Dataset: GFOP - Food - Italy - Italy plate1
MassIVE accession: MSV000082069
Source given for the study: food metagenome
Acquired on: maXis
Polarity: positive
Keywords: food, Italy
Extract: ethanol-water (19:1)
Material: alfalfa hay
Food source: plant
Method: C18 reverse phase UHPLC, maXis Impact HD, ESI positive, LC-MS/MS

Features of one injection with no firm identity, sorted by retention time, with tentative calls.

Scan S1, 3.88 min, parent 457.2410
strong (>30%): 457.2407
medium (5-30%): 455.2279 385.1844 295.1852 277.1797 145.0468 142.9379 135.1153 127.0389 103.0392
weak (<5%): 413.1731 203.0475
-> Best ion formula, uncertain: C21H38NaO9+. A better scan would help confirm this.

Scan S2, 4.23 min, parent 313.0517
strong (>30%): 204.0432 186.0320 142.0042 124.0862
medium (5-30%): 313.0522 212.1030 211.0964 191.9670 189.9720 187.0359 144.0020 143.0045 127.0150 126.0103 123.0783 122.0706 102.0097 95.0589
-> Tentatively Cc1cc(C)nc(NS(=O)(=O)c2ccc(N)c(Cl)c2)n1 (C12H13ClN4O2S, [M+H]+). Likely class: Benzene and substituted derivatives. (p = 0.65).
Assigned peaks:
- 95.0589 = C5H7N2+
- 102.0097 = C4H5ClN+
- 122.0706 = C6H8N3+
- 123.0783 = C6H9N3+•
- 124.0862 = C6H10N3+
- 126.0103 = C6H5ClN+
- 142.0042 = C6H5ClNO+
- 186.0320 = C6H8N3O2S+
- 189.9720 = C6H5ClNO2S+
- 204.0432 = C11H9ClN2+•
- 211.0964 = C12H11N4+
- 313.0522 = C12H14ClN4O2S+ (precursor)
Ranked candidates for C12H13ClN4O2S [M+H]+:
- Cc1cc(C)nc(NS(=O)(=O)c2ccc(N)c(Cl)c2)n1 (65%)
- Cc1cc(C)nc(NS(=O)(=O)c2ccc(N)cc2Cl)n1 (5%)
- other (30%)

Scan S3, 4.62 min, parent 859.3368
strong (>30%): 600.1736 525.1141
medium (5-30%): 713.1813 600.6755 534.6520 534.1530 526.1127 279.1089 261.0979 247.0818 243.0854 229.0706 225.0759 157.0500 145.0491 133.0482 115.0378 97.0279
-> Small ions: 157.0500 C8H5N4+, 115.0378 C5H7O3+, 97.0279 C5H5O2+.

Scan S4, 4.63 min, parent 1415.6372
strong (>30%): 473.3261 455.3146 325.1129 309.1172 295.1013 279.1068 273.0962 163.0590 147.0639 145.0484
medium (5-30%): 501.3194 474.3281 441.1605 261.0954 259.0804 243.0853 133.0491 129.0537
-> Small ions: 129.0537 C6H9O3+.

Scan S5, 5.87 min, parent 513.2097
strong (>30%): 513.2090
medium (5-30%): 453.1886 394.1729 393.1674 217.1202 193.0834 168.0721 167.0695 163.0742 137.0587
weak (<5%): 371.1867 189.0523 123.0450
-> Tentatively COc1cc(CCC(CC(CCc2cc(OC)c(O)c(OC)c2)OC(C)=O)OC(C)=O)ccc1O (C26H34O9, [M+Na]+). (p = 0.65).
Assigned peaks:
- 137.0587 = C8H9O2+
- 163.0742 = C10H11O2+
- 167.0695 = C9H11O3+
- 193.0834 = C9H14NaO3+
- 217.1202 = C14H17O2+
- 393.1674 = C24H25O5+
- 453.1886 = C26H29O7+ loss of H5NaO2
- 513.2090 = C26H34NaO9+ (precursor)
Ranked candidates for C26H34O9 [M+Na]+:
- COc1cc(CCC(CC(CCc2cc(OC)c(O)c(OC)c2)OC(C)=O)OC(C)=O)ccc1O (65%)
- other (35%)

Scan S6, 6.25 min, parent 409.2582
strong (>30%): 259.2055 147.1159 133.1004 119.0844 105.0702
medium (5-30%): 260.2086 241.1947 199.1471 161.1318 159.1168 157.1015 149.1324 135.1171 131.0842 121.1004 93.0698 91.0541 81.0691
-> Best ion formula, uncertain: C23H37O6+. (p = 0.53).
Assigned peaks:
- 81.0691 = C6H9+
- 91.0541 = C7H7+
- 93.0698 = C7H9+
- 105.0702 = C8H9+
- 119.0844 = C9H11+
- 121.1004 = C9H13+
- 131.0842 = C10H11+
- 133.1004 = C10H13+
- 135.1171 = C10H15+
- 147.1159 = C11H15+
- 149.1324 = C11H17+
- 159.1168 = C12H15+
- 161.1318 = C12H17+
- 199.1471 = C15H19+
- 241.1947 = C18H25+

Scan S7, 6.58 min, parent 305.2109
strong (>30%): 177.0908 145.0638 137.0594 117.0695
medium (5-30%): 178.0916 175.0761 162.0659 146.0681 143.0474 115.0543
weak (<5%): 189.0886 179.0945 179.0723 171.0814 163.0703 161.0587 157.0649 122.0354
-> [M+H-H2O]+ of C19H30O4, probably 8-Gingerol, CCCCCCCC(O)CC(=O)CCc1ccc(O)c(OC)c1. (p = 0.73).
Assigned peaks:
- 115.0543 = C9H7+
- 117.0695 = C9H9+
- 137.0594 = C8H9O2+ (piece *Cc1ccc(O)c(OC)c1)
- 143.0474 = C10H7O+
- 145.0638 = C10H9O+
- 162.0659 = C10H10O2+•
- 177.0908 = C11H13O2+
Ranked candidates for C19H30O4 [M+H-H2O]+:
- 8-Gingerol, CCCCCCCC(O)CC(=O)CCc1ccc(O)c(OC)c1 (73%)
- other (27%)

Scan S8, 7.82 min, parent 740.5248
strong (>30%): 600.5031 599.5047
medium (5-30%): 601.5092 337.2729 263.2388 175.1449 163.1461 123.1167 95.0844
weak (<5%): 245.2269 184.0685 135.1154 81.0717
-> Best ion formula, uncertain: C41H75NO8P+. A better scan would help confirm this.

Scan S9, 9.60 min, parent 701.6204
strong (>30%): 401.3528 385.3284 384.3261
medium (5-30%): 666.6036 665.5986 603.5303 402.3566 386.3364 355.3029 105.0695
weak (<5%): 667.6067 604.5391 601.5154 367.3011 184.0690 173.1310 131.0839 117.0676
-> Best ion formula, uncertain: C44H81N2O4+. A better scan would help confirm this.

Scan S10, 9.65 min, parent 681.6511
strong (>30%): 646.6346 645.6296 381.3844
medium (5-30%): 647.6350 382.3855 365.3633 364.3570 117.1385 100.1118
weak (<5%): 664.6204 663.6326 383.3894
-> Precursor loses 2 H2O to 645.6296. Small ions: 117.1385 C6H17N2+, 100.1118 C6H14N+.

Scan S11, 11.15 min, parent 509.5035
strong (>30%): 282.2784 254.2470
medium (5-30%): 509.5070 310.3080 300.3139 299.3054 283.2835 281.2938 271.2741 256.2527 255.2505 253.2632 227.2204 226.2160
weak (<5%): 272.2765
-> Tentatively N-[2-(tetradecanoylamino)ethyl]hexadecanamide, CCCCCCCCCCCCCCCC(=O)NCCNC(=O)CCCCCCCCCCCCC or a related isomer (C32H64N2O2, [M+H]+). Likely class: Fatty Acyls. (p = 0.50).
Assigned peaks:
- 226.2160 = C14H28NO+
- 253.2632 = C16H33N2+
- 254.2470 = C16H32NO+
- 271.2741 = C16H35N2O+
- 281.2938 = C18H37N2+
- 282.2784 = C18H36NO+
- 299.3054 = C18H39N2O+
- 310.3080 = C20H40NO+
- 509.5070 = C32H65N2O2+ (precursor)
Ranked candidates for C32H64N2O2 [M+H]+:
- N-[2-(tetradecanoylamino)ethyl]hexadecanamide, CCCCCCCCCCCCCCCC(=O)NCCNC(=O)CCCCCCCCCCCCC (50%)
- other (50%)

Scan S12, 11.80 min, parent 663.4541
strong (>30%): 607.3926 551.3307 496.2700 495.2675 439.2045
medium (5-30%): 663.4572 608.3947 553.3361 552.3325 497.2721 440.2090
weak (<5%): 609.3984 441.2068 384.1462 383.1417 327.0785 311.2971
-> Best ion formula, uncertain: C42H64O4P+. This ion alone may not settle the call.

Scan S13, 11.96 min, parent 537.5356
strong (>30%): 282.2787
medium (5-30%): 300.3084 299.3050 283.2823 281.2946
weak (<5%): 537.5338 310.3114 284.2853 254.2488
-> Tentatively N-[2-(hexadecanoylamino)ethyl]hexadecanamide, CCCCCCCCCCCCCCCC(=O)NCCNC(=O)CCCCCCCCCCCCCCC or a related isomer (C34H68N2O2, [M+H]+). (p = 0.68).
Assigned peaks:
- 281.2946 = C18H37N2+
- 282.2787 = C18H36NO+
- 299.3050 = C18H39N2O+
- 537.5338 = C34H69N2O2+ (precursor)
Ranked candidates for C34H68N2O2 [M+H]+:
- N-[2-(hexadecanoylamino)ethyl]hexadecanamide, CCCCCCCCCCCCCCCC(=O)NCCNC(=O)CCCCCCCCCCCCCCC (68%)
- other (32%)

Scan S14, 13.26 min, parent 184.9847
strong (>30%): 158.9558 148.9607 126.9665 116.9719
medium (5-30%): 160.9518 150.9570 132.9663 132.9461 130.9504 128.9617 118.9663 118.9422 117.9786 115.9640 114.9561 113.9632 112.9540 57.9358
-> Likely inorganic or metal-containing ion. (p = 0.80)
